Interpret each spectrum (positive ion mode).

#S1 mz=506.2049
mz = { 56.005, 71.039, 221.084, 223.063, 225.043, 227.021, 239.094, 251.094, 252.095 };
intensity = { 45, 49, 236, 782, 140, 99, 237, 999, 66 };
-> Reads as siloxane background ion. RT 14.4 min.

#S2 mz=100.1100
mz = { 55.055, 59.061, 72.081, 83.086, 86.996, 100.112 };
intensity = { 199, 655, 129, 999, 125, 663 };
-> Unknown. RT 12.2 min.

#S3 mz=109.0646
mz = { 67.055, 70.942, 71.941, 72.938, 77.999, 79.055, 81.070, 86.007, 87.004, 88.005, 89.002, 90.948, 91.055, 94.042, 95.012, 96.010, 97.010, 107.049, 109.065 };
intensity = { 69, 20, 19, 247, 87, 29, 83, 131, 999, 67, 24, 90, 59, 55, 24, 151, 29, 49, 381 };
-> Ion formula probably C7H9O+. This spectrum alone may not be enough to confirm it. Much of the strong signal is not assigned to this ion. RT 14.5 min.

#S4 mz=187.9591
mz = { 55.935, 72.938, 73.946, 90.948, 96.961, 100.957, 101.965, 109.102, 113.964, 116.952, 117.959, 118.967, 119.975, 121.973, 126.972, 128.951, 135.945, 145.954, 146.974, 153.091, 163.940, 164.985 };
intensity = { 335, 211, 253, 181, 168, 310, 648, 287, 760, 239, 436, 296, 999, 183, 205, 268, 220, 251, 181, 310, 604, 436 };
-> Reads as inorganic or metal-containing ion. RT 14.5 min.

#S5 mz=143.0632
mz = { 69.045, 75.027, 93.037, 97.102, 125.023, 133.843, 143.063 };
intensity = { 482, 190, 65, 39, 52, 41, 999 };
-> Likely formula C6H10N2S ([M+H]+, ion C6H11N2S+). RT 12.0 min.
Possible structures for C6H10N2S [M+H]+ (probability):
0.48 3-imidazol-1-ylpropane-1-thiol, SCCCn1ccnc1
0.03 1-imidazol-1-ylpropane-2-thiol, CC(S)Cn1ccnc1
0.49 none of these
Peak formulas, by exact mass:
143.063 = C6H11N2S+ precursor
75.027 = C3H7S+ (C3H4N2 lost)
69.045 = C3H5N2+ (C3H6S lost)

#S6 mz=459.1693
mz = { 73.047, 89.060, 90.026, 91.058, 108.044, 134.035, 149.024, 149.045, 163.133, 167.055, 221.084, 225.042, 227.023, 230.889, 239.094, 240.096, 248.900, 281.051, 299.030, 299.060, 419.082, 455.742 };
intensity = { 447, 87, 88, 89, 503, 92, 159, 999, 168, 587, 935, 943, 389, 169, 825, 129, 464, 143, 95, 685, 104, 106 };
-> Low-mass fragments fit 163.133 C8H19O3+, 149.045 C5H9O5+, 108.044 C6H6NO+, 89.060 C4H9O2+. RT 14.6 min.

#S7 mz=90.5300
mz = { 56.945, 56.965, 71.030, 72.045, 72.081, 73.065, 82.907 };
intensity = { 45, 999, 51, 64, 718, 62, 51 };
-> No confident match or formula. RT 14.2 min.

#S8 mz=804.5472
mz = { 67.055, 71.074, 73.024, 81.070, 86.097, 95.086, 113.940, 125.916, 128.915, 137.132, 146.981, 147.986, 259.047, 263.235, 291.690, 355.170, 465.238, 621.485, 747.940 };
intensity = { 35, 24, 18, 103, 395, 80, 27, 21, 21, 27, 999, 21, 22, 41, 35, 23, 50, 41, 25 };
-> Likely formula C44H80NO8P ([M+Na]+, ion C44H80NNaO8P+). Likely class: Glycerophospholipids. RT 11.6 min.
Peak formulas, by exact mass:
465.238 = C23H39NaO6P+
263.235 = C16H32NaO+
146.981 = C2H5NaO4P+
95.086 = C7H11+
86.097 = C5H12N+
81.070 = C6H9+

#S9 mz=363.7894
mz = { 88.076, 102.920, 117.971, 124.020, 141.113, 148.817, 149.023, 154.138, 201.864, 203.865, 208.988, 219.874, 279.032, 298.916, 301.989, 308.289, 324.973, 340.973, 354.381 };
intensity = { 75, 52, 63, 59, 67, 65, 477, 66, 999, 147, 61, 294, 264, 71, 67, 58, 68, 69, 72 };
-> Low-mass fragments fit 141.113 C6H13N4+, 88.076 C4H10NO+. RT 14.3 min.

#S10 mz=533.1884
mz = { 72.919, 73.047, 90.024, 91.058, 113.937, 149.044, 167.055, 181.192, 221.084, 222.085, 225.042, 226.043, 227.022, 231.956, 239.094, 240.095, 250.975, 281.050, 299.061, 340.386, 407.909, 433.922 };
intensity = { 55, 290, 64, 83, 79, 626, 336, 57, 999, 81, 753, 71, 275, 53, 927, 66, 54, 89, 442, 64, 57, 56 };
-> Reads as siloxane background ion. RT 14.6 min.

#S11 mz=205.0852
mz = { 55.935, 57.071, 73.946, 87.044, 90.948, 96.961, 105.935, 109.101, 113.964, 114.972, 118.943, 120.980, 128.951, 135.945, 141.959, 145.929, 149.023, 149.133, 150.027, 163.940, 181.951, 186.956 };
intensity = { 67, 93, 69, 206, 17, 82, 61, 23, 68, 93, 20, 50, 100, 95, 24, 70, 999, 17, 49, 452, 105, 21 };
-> [M+H-H2O]+ of C12H14O4; a weak lead is Monobutyl phthalate, CCCCOC(=O)c1ccccc1C(=O)O or something close to it. RT 15.0 min.
Possible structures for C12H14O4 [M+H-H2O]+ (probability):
0.30 Monobutyl phthalate, CCCCOC(=O)c1ccccc1C(=O)O
0.70 none of these
Peak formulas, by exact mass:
149.023 = C8H5O3+ (C4H8 lost)
87.044 = C4H7O2+ (C8H6O lost)
57.071 = C4H9+ (C8H4O3 lost)

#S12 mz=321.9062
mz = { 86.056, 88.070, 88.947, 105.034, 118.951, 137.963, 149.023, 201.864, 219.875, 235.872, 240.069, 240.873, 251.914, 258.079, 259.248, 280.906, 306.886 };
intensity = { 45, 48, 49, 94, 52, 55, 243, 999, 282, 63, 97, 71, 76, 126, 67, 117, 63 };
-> Reads as inorganic or metal-containing ion. RT 14.6 min.

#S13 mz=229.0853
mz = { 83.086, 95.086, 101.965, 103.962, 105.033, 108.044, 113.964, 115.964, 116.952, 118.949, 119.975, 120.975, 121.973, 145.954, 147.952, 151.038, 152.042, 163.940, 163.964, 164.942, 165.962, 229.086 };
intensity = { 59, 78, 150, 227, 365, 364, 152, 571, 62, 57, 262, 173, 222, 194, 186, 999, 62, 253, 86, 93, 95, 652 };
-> Likely formula C14H12O3 ([M+H]+, ion C14H13O3+). RT 14.3 min.

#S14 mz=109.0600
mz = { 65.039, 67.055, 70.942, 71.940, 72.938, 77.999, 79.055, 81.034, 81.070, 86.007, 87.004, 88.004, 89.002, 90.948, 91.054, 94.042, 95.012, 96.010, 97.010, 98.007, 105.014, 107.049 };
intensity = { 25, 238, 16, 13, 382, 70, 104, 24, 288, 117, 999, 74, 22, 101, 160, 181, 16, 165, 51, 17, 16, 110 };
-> Not annotated. RT 14.7 min.

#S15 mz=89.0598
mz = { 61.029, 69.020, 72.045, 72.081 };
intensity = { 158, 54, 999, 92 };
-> Ion formula probably C4H9O2+. Possibly formed in the source. Much of the strong signal is not assigned to this ion. RT 11.5 min.

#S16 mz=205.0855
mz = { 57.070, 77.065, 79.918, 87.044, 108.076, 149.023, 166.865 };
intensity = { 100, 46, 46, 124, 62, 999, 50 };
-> [M+H-H2O]+ of C12H14O4; best candidate, uncertain: Monobutyl phthalate, CCCCOC(=O)c1ccccc1C(=O)O. RT 12.0 min.
Possible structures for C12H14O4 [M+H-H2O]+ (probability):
0.65 Monobutyl phthalate, CCCCOC(=O)c1ccccc1C(=O)O
0.35 none of these
Peak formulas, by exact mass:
149.023 = C8H5O3+ (C4H8 lost)
87.044 = C4H7O2+ (C8H6O lost)
57.070 = C4H9+ (C8H4O3 lost)

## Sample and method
Organisms in the study include: Bacteria, Fungi
Instrument: Q Exactive Plus
Preparation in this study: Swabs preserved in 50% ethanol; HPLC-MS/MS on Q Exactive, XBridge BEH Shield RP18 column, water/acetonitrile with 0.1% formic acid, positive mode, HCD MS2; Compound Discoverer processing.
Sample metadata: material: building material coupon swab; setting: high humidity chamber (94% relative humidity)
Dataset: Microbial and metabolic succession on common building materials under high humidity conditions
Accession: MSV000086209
